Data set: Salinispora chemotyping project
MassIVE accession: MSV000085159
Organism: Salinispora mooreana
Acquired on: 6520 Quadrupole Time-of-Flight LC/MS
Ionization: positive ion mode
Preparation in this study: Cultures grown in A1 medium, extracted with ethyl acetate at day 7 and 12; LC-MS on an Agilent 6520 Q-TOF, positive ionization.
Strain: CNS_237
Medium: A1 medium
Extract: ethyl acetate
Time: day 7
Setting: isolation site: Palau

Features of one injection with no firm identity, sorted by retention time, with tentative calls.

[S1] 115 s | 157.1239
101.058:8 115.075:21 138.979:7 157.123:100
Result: C9H17O2+; most likely C9H16O2 as [M+H]+. No structure assigned. This scan alone may not settle the call. Confidence 0.78.
Annotated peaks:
101.058 C5H9O2+ (C4H8 lost)
115.075 C6H11O2+ (C3H6 lost)
157.123 C9H17O2+ precursor

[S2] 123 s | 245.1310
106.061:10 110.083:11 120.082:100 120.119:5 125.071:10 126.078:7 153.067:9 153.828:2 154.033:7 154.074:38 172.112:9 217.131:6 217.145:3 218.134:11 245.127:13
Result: Composition C14H17N2O2+; not identified further. This scan alone may not settle the call. Much of the strong signal is not assigned to this ion.

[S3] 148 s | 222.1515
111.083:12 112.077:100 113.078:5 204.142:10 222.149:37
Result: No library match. Ranked ion formulas (unconfirmed): C10H24NO2S+ (score 0.42, explains 72%). Low-mass fragments fit 112.077 C6H10NO+.

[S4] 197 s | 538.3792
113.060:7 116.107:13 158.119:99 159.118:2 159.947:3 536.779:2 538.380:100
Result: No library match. No formula scored well. Low-mass fragments fit 116.107 C6H14NO+, 113.060 C6H9O2+.

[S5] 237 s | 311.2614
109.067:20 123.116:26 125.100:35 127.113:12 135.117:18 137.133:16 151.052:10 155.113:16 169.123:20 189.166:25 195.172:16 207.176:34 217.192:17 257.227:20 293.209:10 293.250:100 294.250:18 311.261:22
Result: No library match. No formula scored well. Losses from the precursor: H2O to 293.250, 3 H2O to 257.227.
